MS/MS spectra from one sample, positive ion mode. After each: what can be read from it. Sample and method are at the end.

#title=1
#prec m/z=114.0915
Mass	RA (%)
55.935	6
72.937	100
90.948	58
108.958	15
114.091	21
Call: Ion formula probably C6H12NO+. Much of the strong signal is not assigned to this ion. Eluted at 0.9 min.

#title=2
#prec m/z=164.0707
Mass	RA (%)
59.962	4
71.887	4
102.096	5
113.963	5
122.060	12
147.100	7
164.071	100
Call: Likely formula C9H9NO2 ([M+H]+, ion C9H10NO2+). Eluted at 1.1 min.

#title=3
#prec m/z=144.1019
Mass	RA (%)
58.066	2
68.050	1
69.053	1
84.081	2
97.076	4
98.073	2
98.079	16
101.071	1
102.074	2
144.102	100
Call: Ion formula probably C7H14NO2+. Eluted at 0.3 min.

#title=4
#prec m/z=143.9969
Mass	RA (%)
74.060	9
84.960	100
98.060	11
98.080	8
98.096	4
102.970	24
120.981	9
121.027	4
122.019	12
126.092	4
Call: Likely inorganic or metal-containing ion. Estimated probability 0.80. Eluted at 0.5 min.

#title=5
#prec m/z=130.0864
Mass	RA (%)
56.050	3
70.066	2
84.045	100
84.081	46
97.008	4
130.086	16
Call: Tentatively Pipecolic acid, O=C(O)C1CCCCN1 (C6H11NO2, [M+H]+). Likely class: Carboxylic acids and derivatives. Estimated probability 0.69. Eluted at 0.3 min.
Peak assignments: 84.045 C4H6NO+; 84.081 C5H10N+; 130.086 precursor
Candidates for C6H11NO2 [M+H]+, with the chance of each: Pipecolic acid, O=C(O)C1CCCCN1, p=0.69; none of these, p=0.31

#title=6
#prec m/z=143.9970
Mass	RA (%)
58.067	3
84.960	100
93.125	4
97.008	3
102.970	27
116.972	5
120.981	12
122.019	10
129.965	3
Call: Likely inorganic or metal-containing ion. Estimated probability 0.80. Eluted at 0.9 min.

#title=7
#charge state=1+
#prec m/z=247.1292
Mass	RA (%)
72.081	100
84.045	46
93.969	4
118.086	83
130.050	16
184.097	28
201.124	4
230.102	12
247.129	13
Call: Likely gamma-glutamylvaline, CC(C)C(NC(=O)CCC(N)C(=O)O)C(=O)O (C10H18N2O5, [M+H]+). Likely class: Carboxylic acids and derivatives. Estimated probability 0.71. Eluted at 0.5 min.
Peak assignments: 72.081 C4H10N+ valine immonium; 84.045 C4H6NO+; 118.086 C5H12NO2+ (*NC(C(=O)O)C(C)C); 130.050 C5H8NO3+ (*C(=O)CCC(N)C(=O)O); 184.097 C9H14NO3+; 201.124 C9H17N2O3+; 230.102 C10H16NO5+; 247.129 precursor
Candidates for C10H18N2O5 [M+H]+, with the chance of each: gamma-glutamylvaline, CC(C)C(NC(=O)CCC(N)C(=O)O)C(=O)O, p=0.71; 2-amino-5-[[(1S)-1-carboxybutyl]amino]-5-oxopentanoic acid, CCCC(NC(=O)CCC(N)C(=O)O)C(=O)O, p=0.04; none of these, p=0.25

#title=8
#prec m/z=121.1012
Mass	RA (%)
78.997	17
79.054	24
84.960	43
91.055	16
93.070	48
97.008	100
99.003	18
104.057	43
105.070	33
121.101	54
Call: The ion is C9H13+. A better scan would help confirm this. Eluted at 0.5 min.

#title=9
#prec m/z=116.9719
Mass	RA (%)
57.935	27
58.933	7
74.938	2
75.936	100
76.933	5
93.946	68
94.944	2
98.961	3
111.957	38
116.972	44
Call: Likely inorganic or metal-containing ion. Estimated probability 0.80. Eluted at 0.2 min.

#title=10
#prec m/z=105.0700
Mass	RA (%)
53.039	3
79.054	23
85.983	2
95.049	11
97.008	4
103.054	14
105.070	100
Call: The ion is C8H9+. Eluted at 0.6 min.

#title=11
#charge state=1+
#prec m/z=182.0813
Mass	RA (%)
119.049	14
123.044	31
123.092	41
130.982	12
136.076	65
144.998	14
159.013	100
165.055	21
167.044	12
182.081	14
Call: The ion is C9H12NO3+. A better scan would help confirm this. Eluted at 0.4 min.

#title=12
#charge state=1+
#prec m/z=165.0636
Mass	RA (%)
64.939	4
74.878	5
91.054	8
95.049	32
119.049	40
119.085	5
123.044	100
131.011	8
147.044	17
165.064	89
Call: The ion is C6H10N2NaO2+. Another ion of the same compound would help confirm this. Much of the strong signal is not assigned to this ion. Eluted at 0.4 min.

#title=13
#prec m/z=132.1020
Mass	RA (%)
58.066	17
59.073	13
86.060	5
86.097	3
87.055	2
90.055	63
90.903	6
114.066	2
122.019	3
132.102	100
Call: Likely formula C6H13NO2 ([M+H]+, ion C6H14NO2+). Estimated probability 0.71. Eluted at 0.3 min.
Peak assignments: 58.066 C3H8N+; 86.060 C4H8NO+; 86.097 C5H12N+; 90.055 C3H8NO2+; 132.102 precursor

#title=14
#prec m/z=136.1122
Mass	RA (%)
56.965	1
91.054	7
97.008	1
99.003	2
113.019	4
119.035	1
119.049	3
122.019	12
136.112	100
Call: The ion is C9H14N+. Eluted at 0.4 min.

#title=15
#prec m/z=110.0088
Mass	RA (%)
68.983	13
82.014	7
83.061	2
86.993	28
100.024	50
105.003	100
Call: Reads as magnesium adduct ion (MgC3H4NO2+). Estimated probability 0.96. Eluted at 0.3 min.

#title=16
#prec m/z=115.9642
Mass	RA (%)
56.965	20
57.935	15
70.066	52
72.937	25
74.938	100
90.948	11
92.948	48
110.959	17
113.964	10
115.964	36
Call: Likely inorganic or metal-containing ion. A better scan would help confirm this. Estimated probability 0.78. Eluted at 0.6 min.

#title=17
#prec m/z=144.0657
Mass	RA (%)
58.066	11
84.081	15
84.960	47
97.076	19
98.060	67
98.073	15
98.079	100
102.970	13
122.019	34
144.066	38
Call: Likely formula C6H9NO3 ([M+H]+, ion C6H10NO3+). Eluted at 0.4 min.

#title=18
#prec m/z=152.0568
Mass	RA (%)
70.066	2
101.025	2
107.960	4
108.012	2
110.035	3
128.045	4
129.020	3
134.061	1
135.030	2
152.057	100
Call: The ion is C5H6N5O+. Eluted at 0.3 min.

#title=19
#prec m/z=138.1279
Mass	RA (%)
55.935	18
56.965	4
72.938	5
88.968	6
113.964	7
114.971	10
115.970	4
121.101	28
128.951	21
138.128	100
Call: The ion is C9H16N+. A better scan would help confirm this. Eluted at 0.8 min.

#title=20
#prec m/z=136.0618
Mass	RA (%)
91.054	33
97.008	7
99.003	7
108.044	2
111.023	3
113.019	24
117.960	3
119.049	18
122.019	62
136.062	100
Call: The ion is C5H6N5+. Eluted at 0.4 min.

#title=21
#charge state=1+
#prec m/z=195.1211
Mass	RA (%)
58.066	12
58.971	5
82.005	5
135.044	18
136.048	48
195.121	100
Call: Ion formula probably C11H16NO2+. What was isolated is the M+1 isotope of that ion. Eluted at 1.1 min.

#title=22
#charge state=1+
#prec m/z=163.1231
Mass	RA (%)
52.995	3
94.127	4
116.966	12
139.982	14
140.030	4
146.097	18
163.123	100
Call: Ion formula probably C10H15N2+. Eluted at 0.9 min.

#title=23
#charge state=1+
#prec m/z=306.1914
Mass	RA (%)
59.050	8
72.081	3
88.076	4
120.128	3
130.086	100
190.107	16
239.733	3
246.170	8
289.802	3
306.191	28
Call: Candidate ion formulas, none certain: C14H28NO6+ 0.89. Assuming C14H28NO6+: main product ions: 246.170 C12H24NO4+, 190.107 C8H16NO4+, 130.086 C6H12NO2+, 88.076 C4H10NO+, 59.050 C3H7O+. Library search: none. Eluted at 0.6 min.

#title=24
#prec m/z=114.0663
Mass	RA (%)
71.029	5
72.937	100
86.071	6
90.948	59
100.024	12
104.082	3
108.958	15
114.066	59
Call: The ion is C4H8N3O+. A better scan would help confirm this. Much of the strong signal is not assigned to this ion. Eluted at 0.3 min.

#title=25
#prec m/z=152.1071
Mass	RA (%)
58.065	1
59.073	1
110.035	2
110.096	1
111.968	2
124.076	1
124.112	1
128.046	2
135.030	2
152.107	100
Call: Ion formula probably C9H14NO+. Eluted at 0.4 min.

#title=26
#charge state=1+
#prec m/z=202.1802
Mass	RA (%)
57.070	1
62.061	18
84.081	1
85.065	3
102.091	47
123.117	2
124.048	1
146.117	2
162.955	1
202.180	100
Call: Likely 4-Hydroxy-1-(2-hydroxyethyl)-2,2,6,6-tetramethylpiperidine, CC1(C)CC(O)CC(C)(C)N1CCO (C11H23NO2, [M+H]+). Likely class: Piperidines. Estimated probability 0.78. Eluted at 0.4 min.
Peak assignments: 62.061 C2H8NO+; 85.065 C5H9O+; 102.091 C5H12NO+; 123.117 C9H15+; 146.117 C7H16NO2+; 202.180 precursor
Candidates for C11H23NO2 [M+H]+, with the chance of each: 4-Hydroxy-1-(2-hydroxyethyl)-2,2,6,6-tetramethylpiperidine, CC1(C)CC(O)CC(C)(C)N1CCO, p=0.78; 1-(2-hydroxyethyl)-2,2,5,6-tetramethylpiperidin-4-ol, CC1C(O)CC(C)(C)N(CCO)C1C, p=0.04; 1-(2-hydroxyethyl)-2,2,5,5-tetramethylpiperidin-4-ol, CC1(C)CN(CCO)C(C)(C)CC1O, p=0.04; none of these, p=0.14

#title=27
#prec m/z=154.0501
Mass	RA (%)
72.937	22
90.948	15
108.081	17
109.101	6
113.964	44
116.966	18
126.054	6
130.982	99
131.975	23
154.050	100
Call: Likely inorganic or metal-containing ion. Estimated probability 0.80. Eluted at 0.5 min.

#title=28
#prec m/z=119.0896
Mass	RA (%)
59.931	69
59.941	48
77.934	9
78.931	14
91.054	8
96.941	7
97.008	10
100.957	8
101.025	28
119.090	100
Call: Formula: undetermined. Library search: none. Eluted at 0.2 min.

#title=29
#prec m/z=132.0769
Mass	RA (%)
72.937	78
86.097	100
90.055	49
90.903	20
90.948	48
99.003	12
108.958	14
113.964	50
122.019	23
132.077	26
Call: The ion is C4H10N3O2+. Much of the strong signal is not assigned to this ion. Eluted at 0.4 min.

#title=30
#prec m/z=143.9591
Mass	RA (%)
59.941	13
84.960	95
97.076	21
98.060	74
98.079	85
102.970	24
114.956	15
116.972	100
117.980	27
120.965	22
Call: Likely inorganic or metal-containing ion. Estimated probability 0.65. Eluted at 0.2 min.

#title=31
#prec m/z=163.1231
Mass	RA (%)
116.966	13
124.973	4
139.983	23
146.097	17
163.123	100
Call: Likely formula C10H14N2 ([M+H]+, ion C10H15N2+). Eluted at 1.2 min.

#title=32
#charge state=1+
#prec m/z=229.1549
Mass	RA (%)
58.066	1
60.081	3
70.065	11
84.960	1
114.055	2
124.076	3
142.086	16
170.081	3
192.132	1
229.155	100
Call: Tentatively Tmap, CC(C(=O)N1CCCC1C(=O)[O-])[N+](C)(C)C (C11H21N2O3, [M]+). Likely class: Carboxylic acids and derivatives. Estimated probability 0.70. Eluted at 0.3 min.
Peak assignments: 58.066 C3H8N+; 60.081 C3H10N+; 70.065 C4H8N+; 114.055 C5H8NO2+; 124.076 C7H10NO+; 142.086 C7H12NO2+; 170.081 C8H12NO3+; 229.155 precursor
Candidates for C11H20N2O3 [M]+, with the chance of each: Tmap, CC(C(=O)N1CCCC1C(=O)[O-])[N+](C)(C)C, p=0.70; none of these, p=0.30

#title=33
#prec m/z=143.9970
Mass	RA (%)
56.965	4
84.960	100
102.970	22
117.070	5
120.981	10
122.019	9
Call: Likely inorganic or metal-containing ion. Estimated probability 0.80. Eluted at 1.3 min.

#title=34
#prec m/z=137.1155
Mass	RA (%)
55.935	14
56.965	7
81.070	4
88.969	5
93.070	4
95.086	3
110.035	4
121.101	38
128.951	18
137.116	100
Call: Ion formula probably C9H14N+. What was isolated is the M+1 isotope of that ion. Eluted at 0.5 min.

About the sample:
Acquired on: Q Exactive
Run type: blank
Method: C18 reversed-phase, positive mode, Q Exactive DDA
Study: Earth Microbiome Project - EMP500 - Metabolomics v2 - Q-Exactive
